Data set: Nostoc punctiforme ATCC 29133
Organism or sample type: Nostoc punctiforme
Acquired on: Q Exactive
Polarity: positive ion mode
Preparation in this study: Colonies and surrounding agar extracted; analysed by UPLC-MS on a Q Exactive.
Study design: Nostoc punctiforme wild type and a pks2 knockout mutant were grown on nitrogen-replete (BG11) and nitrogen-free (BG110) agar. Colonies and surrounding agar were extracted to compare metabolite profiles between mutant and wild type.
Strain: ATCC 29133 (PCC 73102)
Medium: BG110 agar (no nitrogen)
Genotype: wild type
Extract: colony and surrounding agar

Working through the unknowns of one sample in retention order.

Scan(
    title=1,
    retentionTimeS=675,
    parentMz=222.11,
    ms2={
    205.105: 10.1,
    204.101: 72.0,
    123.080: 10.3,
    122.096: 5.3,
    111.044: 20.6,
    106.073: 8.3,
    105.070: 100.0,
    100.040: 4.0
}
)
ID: By mass alone: 122.096 C8H12N+, 111.044 C6H7O2+.

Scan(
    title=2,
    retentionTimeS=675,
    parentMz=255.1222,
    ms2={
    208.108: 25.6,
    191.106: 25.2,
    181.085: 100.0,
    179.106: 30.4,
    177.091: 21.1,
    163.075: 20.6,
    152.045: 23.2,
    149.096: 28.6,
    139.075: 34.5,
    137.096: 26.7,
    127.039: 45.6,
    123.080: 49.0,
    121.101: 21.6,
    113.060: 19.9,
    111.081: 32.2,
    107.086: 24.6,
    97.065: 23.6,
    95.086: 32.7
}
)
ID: By mass alone: 121.101 C9H13+, 111.081 C7H11O+, 107.086 C8H11+, 97.065 C6H9O+, 95.086 C7H11+.

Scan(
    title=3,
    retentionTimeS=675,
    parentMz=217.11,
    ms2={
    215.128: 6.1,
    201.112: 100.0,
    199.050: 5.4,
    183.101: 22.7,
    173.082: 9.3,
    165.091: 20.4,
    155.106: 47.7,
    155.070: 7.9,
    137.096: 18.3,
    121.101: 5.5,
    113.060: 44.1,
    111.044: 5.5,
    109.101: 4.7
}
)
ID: By mass alone: 173.082 C9H9N4+, 121.101 C9H13+.

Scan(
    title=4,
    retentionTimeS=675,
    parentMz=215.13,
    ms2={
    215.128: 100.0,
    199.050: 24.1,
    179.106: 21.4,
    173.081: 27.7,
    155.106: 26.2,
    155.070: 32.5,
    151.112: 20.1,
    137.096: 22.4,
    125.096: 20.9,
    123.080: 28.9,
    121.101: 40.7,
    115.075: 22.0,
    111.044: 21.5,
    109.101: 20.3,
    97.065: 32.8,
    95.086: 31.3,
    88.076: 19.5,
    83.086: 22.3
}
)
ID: By mass alone: 121.101 C9H13+, 109.101 C8H13+, 97.065 C6H9O+, 95.086 C7H11+, 83.086 C6H11+.

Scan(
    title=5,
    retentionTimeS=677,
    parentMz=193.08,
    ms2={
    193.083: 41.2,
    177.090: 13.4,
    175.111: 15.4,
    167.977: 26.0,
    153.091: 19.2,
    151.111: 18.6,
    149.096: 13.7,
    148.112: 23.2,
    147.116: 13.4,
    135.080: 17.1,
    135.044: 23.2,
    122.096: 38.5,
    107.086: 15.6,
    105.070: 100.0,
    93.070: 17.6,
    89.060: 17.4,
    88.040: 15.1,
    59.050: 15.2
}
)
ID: By mass alone: 107.086 C8H11+, 105.070 C8H9+, 93.070 C7H9+.

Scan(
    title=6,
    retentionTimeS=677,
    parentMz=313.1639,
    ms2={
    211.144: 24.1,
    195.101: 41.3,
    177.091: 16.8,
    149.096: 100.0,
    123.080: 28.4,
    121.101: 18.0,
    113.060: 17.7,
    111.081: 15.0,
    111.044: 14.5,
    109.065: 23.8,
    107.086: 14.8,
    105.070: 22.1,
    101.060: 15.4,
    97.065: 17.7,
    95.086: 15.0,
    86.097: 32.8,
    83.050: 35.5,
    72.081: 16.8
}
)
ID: By mass alone: 121.101 C9H13+, 113.060 C6H9O2+, 111.081 C7H11O+, 111.044 C6H7O2+, 109.065 C7H9O+, 107.086 C8H11+, 105.070 C8H9+, 101.060 C5H9O2+, 97.065 C6H9O+, 95.086 C7H11+, 86.097 C5H12N+, 83.050 C5H7O+, 72.081 C4H10N+. Commonly read as 86.097 (leucine or isoleucine immonium), though other structures fit.

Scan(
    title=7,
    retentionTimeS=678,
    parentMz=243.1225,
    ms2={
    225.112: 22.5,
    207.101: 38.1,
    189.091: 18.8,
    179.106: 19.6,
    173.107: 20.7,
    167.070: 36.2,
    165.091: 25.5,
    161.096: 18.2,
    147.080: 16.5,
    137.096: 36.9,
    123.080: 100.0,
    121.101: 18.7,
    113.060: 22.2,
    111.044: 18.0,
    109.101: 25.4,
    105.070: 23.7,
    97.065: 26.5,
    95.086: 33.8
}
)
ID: By mass alone: 173.107 C11H13N2+, 121.101 C9H13+, 113.060 C6H9O2+, 111.044 C6H7O2+, 109.101 C8H13+, 105.070 C8H9+, 97.065 C6H9O+, 95.086 C7H11+.

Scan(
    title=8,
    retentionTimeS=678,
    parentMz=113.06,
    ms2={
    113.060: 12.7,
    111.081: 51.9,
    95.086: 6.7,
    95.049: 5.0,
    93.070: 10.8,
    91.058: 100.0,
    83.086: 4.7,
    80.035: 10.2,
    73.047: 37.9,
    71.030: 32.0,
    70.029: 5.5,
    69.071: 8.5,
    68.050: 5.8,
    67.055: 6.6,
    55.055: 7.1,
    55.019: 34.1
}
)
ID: By mass alone: 95.049 C6H7O+, 70.029 C3H4NO+, 69.071 C5H9+, 68.050 C4H6N+, 67.055 C5H7+, 55.055 C4H7+, 55.019 C3H3O+.
